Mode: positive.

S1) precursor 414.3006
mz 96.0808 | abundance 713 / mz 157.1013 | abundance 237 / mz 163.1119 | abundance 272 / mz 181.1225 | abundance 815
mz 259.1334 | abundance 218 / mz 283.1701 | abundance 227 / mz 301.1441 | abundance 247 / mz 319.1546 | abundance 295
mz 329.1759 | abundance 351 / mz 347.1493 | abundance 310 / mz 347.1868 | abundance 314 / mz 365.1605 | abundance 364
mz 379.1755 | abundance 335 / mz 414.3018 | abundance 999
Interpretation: Tentative composition C26H40NO3+. RT 7.5 min.
Peak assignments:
  96.0808: C6H10N+
  157.1013: C12H13+
  163.1119: C11H15O+
  181.1225: C11H17O2+
  259.1334: C16H19O3+
  283.1701: C19H23O2+
  414.3018: C26H40NO3+ (precursor)

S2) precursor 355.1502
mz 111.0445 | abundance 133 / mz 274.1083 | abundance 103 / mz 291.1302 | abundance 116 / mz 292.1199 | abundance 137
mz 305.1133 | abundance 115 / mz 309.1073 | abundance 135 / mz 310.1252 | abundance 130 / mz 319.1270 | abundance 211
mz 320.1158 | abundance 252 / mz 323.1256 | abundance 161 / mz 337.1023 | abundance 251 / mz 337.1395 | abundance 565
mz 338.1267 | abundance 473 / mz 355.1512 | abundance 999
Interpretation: Composition C16H23N2O7+; not identified further. This ion alone may not settle the call. RT 2.4 min.

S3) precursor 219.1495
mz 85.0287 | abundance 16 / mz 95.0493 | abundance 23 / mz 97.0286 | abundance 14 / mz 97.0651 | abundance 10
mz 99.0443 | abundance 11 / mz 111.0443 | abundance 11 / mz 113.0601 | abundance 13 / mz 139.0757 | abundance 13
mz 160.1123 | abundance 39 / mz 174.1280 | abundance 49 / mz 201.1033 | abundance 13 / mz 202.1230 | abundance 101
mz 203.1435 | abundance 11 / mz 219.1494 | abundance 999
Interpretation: Tentative composition C13H19N2O+. RT 1.0 min.
Peak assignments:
  95.0493: C6H7O+
  97.0651: C6H9O+
  160.1123: C11H14N+ (C2H5NO lost)
  174.1280: C12H16N+ (CH3NO lost)
  202.1230: C13H16NO+ (NH3 lost)
  219.1494: C13H19N2O+ (precursor)

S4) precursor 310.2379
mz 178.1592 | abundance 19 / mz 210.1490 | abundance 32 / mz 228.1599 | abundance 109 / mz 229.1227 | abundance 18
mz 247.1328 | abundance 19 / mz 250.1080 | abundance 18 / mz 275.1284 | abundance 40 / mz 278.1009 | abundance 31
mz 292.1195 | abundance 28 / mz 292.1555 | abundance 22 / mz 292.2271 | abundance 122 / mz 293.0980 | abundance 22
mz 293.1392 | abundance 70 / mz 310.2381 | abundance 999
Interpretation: Tentative composition C18H32NO3+. This spectrum alone may not be enough to confirm it. RT 5.0 min.

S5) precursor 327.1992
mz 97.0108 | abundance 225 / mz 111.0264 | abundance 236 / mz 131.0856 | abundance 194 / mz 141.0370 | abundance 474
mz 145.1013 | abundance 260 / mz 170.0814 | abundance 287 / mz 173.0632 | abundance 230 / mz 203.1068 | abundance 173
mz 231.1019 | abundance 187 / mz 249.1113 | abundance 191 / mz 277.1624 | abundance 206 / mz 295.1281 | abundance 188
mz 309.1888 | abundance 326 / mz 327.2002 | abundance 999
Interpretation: Composition C18H31O3S+; not identified further. A better scan would help confirm this. RT 5.0 min.
Peak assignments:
  97.0108: C5H5S+
  111.0264: C6H7S+
  131.0856: C10H11+
  141.0370: C7H9OS+
  145.1013: C11H13+
  173.0632: C8H13O2S+
  277.1624: C17H25OS+ (CH6O2 lost)
  309.1888: C18H29O2S+ (H2O lost)
  327.2002: C18H31O3S+ (precursor)

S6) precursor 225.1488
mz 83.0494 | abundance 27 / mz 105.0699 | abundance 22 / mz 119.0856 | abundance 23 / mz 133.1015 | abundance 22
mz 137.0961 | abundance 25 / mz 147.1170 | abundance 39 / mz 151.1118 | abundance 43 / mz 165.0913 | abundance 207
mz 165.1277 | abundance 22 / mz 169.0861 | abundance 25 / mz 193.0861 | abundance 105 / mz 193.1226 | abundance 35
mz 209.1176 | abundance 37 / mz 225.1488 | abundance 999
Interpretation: C13H21O3+; most likely C13H20O3 as [M+H]+. No structure assigned. RT 9.1 min.
Peak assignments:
  83.0494: C5H7O+
  105.0699: C8H9+
  119.0856: C9H11+
  133.1015: C10H13+ (C3H8O3 lost)
  137.0961: C9H13O+ (C4H8O2 lost)
  147.1170: C11H15+ (C2H6O3 lost)
  151.1118: C10H15O+ (C3H6O2 lost)
  165.0913: C10H13O2+ (C3H8O lost)
  165.1277: C11H17O+ (C2H4O2 lost)
  169.0861: C9H13O3+ (C4H8 lost)
  193.1226: C12H17O2+ (CH4O lost)
  209.1176: C12H17O3+ (CH4 lost)
  225.1488: C13H21O3+ (precursor)

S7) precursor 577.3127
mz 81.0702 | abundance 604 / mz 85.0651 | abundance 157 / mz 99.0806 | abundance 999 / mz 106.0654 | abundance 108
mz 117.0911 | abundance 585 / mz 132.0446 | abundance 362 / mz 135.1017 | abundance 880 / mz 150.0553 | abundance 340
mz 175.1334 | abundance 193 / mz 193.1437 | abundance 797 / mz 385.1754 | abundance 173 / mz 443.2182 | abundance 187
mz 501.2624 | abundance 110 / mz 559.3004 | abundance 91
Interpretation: Ranked ion formulas (unconfirmed): C30H45N2O9+ (score 0.85, explains 91%). If right, neutral C30H44N2O9, [M+H]+. If C30H45N2O9+: fragment formulas: 443.2182 C24H31N2O6+, 385.1754 C21H25N2O5+, 193.1437 C9H21O4+, 175.1334 C9H19O3+, 150.0553 C8H8NO2+, 135.1017 C6H15O3+, 132.0446 C8H6NO+, 117.0911 C6H13O2+, 106.0654 C7H8N+, 99.0806 C6H11O+, 85.0651 C5H9O+, 81.0702 C6H9+. RT 8.1 min.

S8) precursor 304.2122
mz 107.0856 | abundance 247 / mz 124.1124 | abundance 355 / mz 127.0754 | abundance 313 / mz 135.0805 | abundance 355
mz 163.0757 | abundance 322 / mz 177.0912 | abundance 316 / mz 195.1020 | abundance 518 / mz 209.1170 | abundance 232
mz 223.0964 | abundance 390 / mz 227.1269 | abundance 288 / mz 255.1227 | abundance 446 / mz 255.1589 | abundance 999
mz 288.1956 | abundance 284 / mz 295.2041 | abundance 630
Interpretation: Composition C15H30NO5+; not identified further. A better scan would help confirm this. RT 8.3 min.
Peak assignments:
  107.0856: C8H11+
  127.0754: C7H11O2+
  135.0805: C9H11O+
  163.0757: C10H11O2+
  209.1170: C12H17O3+ (C3H13NO2 lost)
  255.1589: C14H23O4+ (CH7NO lost)

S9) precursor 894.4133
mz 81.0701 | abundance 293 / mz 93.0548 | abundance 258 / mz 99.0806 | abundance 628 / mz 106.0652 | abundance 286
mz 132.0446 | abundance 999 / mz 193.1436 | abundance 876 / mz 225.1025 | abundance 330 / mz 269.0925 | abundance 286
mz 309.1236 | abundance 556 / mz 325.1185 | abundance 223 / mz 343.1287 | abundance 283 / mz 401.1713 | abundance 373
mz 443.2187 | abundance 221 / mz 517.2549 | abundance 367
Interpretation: Low-mass fragments fit 106.0652 C7H8N+, 99.0806 C6H11O+, 93.0548 C3H9O3+, 81.0701 C6H9+. RT 8.6 min.

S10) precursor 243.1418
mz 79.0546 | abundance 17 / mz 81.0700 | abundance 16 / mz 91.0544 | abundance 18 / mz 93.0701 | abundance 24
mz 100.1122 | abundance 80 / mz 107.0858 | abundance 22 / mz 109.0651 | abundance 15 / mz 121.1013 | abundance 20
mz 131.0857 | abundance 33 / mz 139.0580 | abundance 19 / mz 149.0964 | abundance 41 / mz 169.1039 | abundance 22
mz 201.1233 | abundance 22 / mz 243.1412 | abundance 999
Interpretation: Low-mass fragments fit 121.1013 C9H13+, 109.0651 C7H9O+, 107.0858 C8H11+, 93.0701 C7H9+, 81.0700 C6H9+, 79.0546 C6H7+. RT 0.7 min.

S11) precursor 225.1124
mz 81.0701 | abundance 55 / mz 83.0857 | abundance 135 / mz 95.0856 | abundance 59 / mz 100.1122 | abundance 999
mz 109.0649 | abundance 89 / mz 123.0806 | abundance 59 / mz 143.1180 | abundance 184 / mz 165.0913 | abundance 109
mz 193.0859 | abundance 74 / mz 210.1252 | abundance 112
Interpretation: Composition C12H17O4+; not identified further. A better scan would help confirm this. RT 8.4 min.

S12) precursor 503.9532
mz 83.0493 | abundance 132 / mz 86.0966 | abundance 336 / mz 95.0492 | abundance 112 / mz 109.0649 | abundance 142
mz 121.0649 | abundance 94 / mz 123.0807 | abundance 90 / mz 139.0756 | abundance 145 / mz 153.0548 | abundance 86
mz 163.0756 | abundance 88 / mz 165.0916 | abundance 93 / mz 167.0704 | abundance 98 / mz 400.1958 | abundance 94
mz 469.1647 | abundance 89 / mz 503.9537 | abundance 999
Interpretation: Low-mass fragments fit 167.0704 C9H11O3+, 165.0916 C10H13O2+, 153.0548 C8H9O3+, 139.0756 C8H11O2+, 123.0807 C8H11O+, 121.0649 C8H9O+, 109.0649 C7H9O+, 95.0492 C6H7O+, 86.0966 C5H12N+, 83.0493 C5H7O+. Commonly read as 86.0966 (leucine or isoleucine immonium), though other structures fit. RT 6.1 min.

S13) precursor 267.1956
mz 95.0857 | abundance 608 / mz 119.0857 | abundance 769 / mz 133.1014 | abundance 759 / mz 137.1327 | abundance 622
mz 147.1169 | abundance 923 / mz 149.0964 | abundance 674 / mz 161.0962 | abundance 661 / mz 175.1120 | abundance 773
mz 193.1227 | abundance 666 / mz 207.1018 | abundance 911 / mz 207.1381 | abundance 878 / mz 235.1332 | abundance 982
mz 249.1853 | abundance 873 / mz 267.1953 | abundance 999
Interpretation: C16H27O3+; most likely C16H26O3 as [M+H]+. No structure assigned. RT 8.6 min.
Peak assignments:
  95.0857: C7H11+
  119.0857: C9H11+
  133.1014: C10H13+
  137.1327: C10H17+
  147.1169: C11H15+
  149.0964: C10H13O+
  193.1227: C12H17O2+ (C4H10O lost)
  207.1381: C13H19O2+ (C3H8O lost)
  249.1853: C16H25O2+ (H2O lost)
  267.1953: C16H27O3+ (precursor)

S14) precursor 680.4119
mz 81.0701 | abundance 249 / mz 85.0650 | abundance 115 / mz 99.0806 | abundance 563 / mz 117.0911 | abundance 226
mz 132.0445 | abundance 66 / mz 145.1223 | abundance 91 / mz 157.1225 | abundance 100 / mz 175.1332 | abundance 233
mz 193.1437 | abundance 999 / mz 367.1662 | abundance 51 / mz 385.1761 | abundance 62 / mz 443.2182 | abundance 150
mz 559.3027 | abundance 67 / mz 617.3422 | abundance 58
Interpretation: Low-mass fragments fit 157.1225 C9H17O2+, 145.1223 C8H17O2+, 117.0911 C6H13O2+, 99.0806 C6H11O+, 85.0650 C5H9O+, 81.0701 C6H9+. RT 8.7 min.

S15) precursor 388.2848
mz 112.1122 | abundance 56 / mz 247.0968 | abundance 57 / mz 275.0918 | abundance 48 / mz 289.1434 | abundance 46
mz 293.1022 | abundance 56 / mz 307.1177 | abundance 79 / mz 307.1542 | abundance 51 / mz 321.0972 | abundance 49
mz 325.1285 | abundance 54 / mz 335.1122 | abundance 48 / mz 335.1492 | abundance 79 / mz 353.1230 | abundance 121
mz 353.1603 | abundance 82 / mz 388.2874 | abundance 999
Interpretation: Low-mass fragments fit 112.1122 C7H14N+. RT 5.0 min.

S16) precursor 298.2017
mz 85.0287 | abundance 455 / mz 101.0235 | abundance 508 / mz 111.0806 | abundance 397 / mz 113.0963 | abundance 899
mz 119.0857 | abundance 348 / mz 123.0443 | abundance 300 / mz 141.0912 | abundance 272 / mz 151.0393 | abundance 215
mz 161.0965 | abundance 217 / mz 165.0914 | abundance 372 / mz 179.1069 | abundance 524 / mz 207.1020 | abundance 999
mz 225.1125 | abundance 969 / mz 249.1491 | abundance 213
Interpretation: C16H28NO4+; most likely C16H24O4 as [M+NH4]+. No structure assigned. RT 9.0 min.
Peak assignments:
  85.0287: C4H5O2+
  101.0235: C4H5O3+
  111.0806: C7H11O+
  113.0963: C7H13O+
  119.0857: C9H11+
  123.0443: C7H7O2+
  141.0912: C8H13O2+
  151.0393: C8H7O3+
  161.0965: C11H13O+
  165.0914: C10H13O2+
  179.1069: C11H15O2+
  225.1125: C12H17O4+ (C4H11N lost)
  249.1491: C15H21O3+ (CH7NO lost)

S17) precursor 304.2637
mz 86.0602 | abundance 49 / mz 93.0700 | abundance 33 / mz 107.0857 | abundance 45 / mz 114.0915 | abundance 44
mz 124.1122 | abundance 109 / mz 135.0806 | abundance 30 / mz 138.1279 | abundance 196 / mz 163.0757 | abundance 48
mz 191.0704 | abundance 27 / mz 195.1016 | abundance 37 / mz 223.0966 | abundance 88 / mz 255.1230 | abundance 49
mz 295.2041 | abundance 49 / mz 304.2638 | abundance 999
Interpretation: C20H34NO+; most likely C20H33NO as [M+H]+. No structure assigned. RT 8.4 min.
Peak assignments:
  86.0602: C4H8NO+
  93.0700: C7H9+
  107.0857: C8H11+
  114.0915: C6H12NO+
  124.1122: C8H14N+
  135.0806: C9H11O+
  138.1279: C9H16N+
  304.2638: C20H34NO+ (precursor)

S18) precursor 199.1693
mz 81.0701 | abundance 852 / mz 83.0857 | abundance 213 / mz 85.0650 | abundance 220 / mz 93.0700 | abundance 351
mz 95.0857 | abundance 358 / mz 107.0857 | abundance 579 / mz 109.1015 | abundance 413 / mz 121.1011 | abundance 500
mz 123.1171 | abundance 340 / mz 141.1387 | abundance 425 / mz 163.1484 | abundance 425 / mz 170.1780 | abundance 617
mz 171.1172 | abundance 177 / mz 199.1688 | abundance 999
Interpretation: C12H23O2+; most likely C12H22O2 as [M+H]+. No structure assigned. RT 8.8 min.
Peak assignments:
  81.0701: C6H9+
  83.0857: C6H11+
  85.0650: C5H9O+
  93.0700: C7H9+
  95.0857: C7H11+
  107.0857: C8H11+ (C4H12O2 lost)
  109.1015: C8H13+ (C4H10O2 lost)
  121.1011: C9H13+ (C3H10O2 lost)
  123.1171: C9H15+ (C3H8O2 lost)
  163.1484: C12H19+ (2 H2O lost)
  199.1688: C12H23O2+ (precursor)

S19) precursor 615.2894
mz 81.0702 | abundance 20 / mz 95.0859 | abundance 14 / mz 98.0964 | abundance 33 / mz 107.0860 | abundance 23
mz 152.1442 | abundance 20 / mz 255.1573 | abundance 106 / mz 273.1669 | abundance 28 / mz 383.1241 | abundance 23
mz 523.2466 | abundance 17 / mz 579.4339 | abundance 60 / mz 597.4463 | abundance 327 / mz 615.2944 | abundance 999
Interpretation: Low-mass fragments fit 107.0860 C8H11+, 98.0964 C6H12N+, 81.0702 C6H9+. RT 7.8 min.

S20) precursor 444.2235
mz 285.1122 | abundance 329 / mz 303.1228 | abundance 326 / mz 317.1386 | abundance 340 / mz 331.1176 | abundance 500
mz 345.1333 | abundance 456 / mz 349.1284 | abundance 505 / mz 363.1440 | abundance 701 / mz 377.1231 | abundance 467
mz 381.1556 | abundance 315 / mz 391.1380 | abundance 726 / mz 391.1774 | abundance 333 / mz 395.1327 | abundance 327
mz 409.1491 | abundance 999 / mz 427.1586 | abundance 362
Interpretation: C21H34NO9+; most likely C21H30O9 as [M+NH4]+. No structure assigned. RT 5.0 min.
Peak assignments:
  317.1386: C18H21O5+
  331.1176: C18H19O6+
  345.1333: C19H21O6+ (C2H13NO3 lost)
  349.1284: C18H21O7+ (C3H13NO2 lost)
  363.1440: C19H23O7+ (C2H11NO2 lost)
  381.1556: C19H25O8+ (C2H9NO lost)

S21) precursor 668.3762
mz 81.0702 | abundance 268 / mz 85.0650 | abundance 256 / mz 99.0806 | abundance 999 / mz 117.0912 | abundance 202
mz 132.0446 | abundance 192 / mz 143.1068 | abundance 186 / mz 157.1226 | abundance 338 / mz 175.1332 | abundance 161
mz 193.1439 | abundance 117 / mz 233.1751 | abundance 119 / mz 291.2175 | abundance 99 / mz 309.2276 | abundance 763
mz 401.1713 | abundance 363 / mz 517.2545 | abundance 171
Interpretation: Low-mass fragments fit 157.1226 C9H17O2+, 143.1068 C8H15O2+, 117.0912 C6H13O2+, 99.0806 C6H11O+, 85.0650 C5H9O+, 81.0702 C6H9+. RT 8.2 min.

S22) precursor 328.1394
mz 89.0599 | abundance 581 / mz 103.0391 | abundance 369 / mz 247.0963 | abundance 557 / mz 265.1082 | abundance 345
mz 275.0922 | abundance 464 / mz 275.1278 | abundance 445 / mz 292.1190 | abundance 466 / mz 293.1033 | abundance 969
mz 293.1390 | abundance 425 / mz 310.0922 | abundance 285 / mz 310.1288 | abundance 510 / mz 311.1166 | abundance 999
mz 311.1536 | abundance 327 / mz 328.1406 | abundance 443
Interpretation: Composition C15H22NO7+; not identified further. RT 3.0 min.
Peak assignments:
  89.0599: C4H9O2+
  103.0391: C4H7O3+
  247.0963: C14H15O4+ (CH7NO3 lost)
  265.1082: C14H17O5+ (CH5NO2 lost)
  275.0922: C15H15O5+ (2 H2O + NH3 lost)
  292.1190: C15H18NO5+ (2 H2O lost)
  293.1033: C15H17O6+ (H2O + NH3 lost)
  310.1288: C15H20NO6+ (H2O lost)
  328.1406: C15H22NO7+ (precursor)

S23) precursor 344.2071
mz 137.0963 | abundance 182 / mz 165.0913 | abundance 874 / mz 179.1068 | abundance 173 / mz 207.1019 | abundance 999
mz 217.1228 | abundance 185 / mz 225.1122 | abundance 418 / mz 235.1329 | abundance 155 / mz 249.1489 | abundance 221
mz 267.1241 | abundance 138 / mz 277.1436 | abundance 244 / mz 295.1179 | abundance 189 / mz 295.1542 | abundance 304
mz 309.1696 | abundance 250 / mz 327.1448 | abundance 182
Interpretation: Tentative composition C17H30NO6+. RT 8.1 min.
Peak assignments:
  137.0963: C9H13O+
  165.0913: C10H13O2+
  179.1068: C11H15O2+
  217.1228: C14H17O2+
  225.1122: C12H17O4+
  235.1329: C14H19O3+
  249.1489: C15H21O3+ (C2H9NO3 lost)
  277.1436: C16H21O4+ (CH9NO2 lost)
  295.1542: C16H23O5+ (CH7NO lost)
  309.1696: C17H25O5+ (H2O + NH3 lost)

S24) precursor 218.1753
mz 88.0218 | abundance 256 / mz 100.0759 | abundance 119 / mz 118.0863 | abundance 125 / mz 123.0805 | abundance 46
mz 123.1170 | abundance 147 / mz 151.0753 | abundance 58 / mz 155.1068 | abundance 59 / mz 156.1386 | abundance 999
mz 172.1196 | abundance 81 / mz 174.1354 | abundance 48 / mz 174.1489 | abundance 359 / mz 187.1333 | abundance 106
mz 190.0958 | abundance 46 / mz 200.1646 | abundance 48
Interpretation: C11H24NO3+; most likely C11H23NO3 as [M+H]+. No structure assigned. RT 8.4 min.
Peak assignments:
  100.0759: C5H10NO+
  118.0863: C5H12NO2+
  123.0805: C8H11O+ (C3H13NO2 lost)
  123.1170: C9H15+ (C2H9NO3 lost)
  155.1068: C9H15O2+ (C2H9NO lost)
  156.1386: C9H18NO+ (C2H6O2 lost)
  174.1489: C9H20NO2+ (C2H4O lost)
  187.1333: C10H19O3+ (CH5N lost)
  200.1646: C11H22NO2+ (H2O lost)

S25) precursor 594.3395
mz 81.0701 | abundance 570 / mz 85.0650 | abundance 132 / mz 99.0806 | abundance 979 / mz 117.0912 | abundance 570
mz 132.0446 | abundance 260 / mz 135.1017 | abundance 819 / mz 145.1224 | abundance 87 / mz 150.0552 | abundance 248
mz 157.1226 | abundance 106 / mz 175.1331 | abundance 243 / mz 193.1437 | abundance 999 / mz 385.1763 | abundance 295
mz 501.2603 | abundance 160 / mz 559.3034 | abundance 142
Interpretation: Losses from the precursor: H2O + NH3 to 559.3034. Low-mass fragments fit 157.1226 C9H17O2+, 145.1224 C8H17O2+, 135.1017 C6H15O3+, 117.0912 C6H13O2+, 99.0806 C6H11O+, 85.0650 C5H9O+, 81.0701 C6H9+. Ranked ion formulas (unconfirmed): C30H48N3O9+ (score 0.40, explains 89%). RT 8.1 min.

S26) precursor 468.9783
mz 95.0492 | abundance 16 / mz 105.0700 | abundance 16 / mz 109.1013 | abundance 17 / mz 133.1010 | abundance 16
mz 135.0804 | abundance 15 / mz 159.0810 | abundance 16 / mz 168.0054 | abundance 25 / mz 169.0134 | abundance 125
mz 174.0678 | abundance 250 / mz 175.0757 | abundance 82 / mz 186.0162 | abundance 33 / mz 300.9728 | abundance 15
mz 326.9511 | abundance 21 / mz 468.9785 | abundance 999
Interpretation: Low-mass fragments fit 135.0804 C9H11O+, 133.1010 C10H13+, 109.1013 C8H13+, 105.0700 C8H9+, 95.0492 C6H7O+. RT 8.3 min.

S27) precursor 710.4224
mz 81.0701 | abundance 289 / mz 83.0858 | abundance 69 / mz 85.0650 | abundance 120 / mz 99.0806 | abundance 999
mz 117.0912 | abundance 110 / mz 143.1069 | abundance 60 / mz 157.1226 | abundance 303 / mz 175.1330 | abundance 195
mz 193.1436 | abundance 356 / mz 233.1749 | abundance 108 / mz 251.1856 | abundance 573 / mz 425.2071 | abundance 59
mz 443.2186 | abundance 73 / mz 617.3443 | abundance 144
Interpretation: Low-mass fragments fit 157.1226 C9H17O2+, 143.1069 C8H15O2+, 117.0912 C6H13O2+, 99.0806 C6H11O+, 85.0650 C5H9O+, 83.0858 C6H11+, 81.0701 C6H9+. Ranked ion formulas (unconfirmed): C36H60N3O11+ (score 0.48, explains 91%). RT 9.2 min.

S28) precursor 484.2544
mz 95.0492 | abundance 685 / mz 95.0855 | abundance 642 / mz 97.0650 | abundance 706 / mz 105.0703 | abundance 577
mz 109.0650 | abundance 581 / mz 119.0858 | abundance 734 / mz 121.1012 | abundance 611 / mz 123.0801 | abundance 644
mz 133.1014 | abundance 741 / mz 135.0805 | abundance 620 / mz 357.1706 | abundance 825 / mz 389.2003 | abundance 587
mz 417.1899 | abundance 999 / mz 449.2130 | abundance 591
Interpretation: Tentative composition C24H38NO9+. RT 8.6 min.
Peak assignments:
  95.0492: C6H7O+
  95.0855: C7H11+
  97.0650: C6H9O+
  105.0703: C8H9+
  109.0650: C7H9O+
  119.0858: C9H11+
  121.1012: C9H13+
  123.0801: C8H11O+
  133.1014: C10H13+
  135.0805: C9H11O+
  357.1706: C21H25O5+

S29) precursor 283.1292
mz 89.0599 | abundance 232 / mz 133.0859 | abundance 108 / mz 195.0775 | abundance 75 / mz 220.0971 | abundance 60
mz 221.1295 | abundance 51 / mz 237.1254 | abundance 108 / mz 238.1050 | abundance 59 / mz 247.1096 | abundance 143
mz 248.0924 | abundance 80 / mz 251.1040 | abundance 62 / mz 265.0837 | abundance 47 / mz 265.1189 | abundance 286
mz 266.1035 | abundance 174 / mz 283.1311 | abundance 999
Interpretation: Losses from the precursor: NH3 to 266.1035, H2O to 265.1189, CH4O to 251.1040, H2O + NH3 to 248.0924. Ranked ion formulas (unconfirmed): C13H19N2O5+ (score 0.92, explains 44%). If right, neutral C13H18N2O5, [M+H]+. If C13H19N2O5+: assigned ions: 266.1035 C13H16NO5+, 265.1189 C13H17N2O4+, 248.0924 C13H14NO4+, 221.1295 C12H17N2O2+, 220.0971 C12H14NO3+, 195.0775 C9H11N2O3+, 133.0859 C6H13O3+, 89.0599 C4H9O2+. RT 1.7 min.

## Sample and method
Source given for the study: Ocean Environmental Samples
Instrument: Q Exactive
Study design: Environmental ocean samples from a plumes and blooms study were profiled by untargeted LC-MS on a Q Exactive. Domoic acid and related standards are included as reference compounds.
This injection: method: Q Exactive LC-MS
Title: 220420 PlumesBlooms EnvMetabOrbi
Keywords: Ocean
